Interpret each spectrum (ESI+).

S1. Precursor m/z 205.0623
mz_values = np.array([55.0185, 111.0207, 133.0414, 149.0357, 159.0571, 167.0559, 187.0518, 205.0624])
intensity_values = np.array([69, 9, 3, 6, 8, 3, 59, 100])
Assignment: Precursor loses H2O to 187.0518, CH2O2 to 159.0571. Retention 918 s.

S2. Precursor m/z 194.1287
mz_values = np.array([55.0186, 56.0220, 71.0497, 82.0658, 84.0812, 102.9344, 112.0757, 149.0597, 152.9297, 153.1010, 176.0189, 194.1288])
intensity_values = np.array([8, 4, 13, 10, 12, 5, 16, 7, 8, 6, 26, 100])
ion = ["C3H3O+", "", "C4H7O+", "C5H8N+", "C5H10N+", "", "C6H10NO+ (loss of C4H6N2)", "", "", "", "", "C10H16N3O+ precursor"]
Assignment: Ion formula C10H16N3O+; adduct and structure open. This scan alone may not settle the call. (p = 0.96). Retention 925 s.
Ranked candidates for C10H15N3O [M+H]+: Sabcomeline, CON=C(C#N)C1CN2CCC1CC2 0.16; 3-[2-cyanoethyl(4-oxobutyl)amino]propanenitrile, N#CCCN(CCC#N)CCCC=O 0.04; none of these 0.80

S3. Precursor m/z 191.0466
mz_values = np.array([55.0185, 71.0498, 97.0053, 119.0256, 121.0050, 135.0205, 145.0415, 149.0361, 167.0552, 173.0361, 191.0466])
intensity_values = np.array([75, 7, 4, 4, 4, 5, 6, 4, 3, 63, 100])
ion = ["C3H3O+", "C4H7O+", "CH6O3P+ (loss of C6H6O)", "", "C3H6O3P+ (loss of C4H6O)", "C4H8O3P+ (loss of C3H4O)", "", "C5H10O3P+ (loss of C2H2O)", "", "C7H10O3P+ (loss of H2O)", "C7H12O4P+ precursor"]
Assignment: Tentative composition C7H12O4P+. (p = 0.61). Retention 928 s.

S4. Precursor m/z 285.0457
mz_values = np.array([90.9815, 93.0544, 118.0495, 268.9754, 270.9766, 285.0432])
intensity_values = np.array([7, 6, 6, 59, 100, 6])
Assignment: Reads as inorganic or metal-containing ion. (p = 0.80). Retention 928 s.

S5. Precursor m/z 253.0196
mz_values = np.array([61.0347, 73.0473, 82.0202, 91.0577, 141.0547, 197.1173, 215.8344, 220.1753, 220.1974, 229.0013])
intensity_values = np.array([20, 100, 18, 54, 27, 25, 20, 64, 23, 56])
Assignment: Probably not a sample metabolite as such: iron adduct ion, FeC7H17O4S+. This scan alone may not settle the call. (p = 0.90). Retention 929 s.

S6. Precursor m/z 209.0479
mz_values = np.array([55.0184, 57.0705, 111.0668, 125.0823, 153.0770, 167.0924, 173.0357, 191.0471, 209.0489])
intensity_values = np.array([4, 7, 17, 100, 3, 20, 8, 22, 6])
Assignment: Fragments with one fitting formula: 111.0668 C4H7N4+, 57.0705 C4H9+. Retention 938 s.

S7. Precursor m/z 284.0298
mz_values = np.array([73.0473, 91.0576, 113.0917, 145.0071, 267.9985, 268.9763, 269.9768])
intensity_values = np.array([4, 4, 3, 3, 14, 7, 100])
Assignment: Reads as inorganic or metal-containing ion. (p = 0.80). Retention 944 s.

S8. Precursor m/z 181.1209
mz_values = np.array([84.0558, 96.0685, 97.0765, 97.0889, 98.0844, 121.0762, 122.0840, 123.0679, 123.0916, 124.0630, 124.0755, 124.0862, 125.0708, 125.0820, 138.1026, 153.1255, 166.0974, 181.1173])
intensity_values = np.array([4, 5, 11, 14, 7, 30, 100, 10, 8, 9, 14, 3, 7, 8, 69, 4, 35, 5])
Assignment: Fragments with one fitting formula: 166.0974 C8H12N3O+, 138.1026 C7H12N3+, 125.0820 C5H9N4+, 125.0708 C6H9N2O+, 124.0755 C7H10NO+, 123.0916 C7H11N2+, 121.0762 C7H9N2+. Retention 944 s.

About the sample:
Mass spectrometer: Q Exactive HF
Sample: run type: blank
Data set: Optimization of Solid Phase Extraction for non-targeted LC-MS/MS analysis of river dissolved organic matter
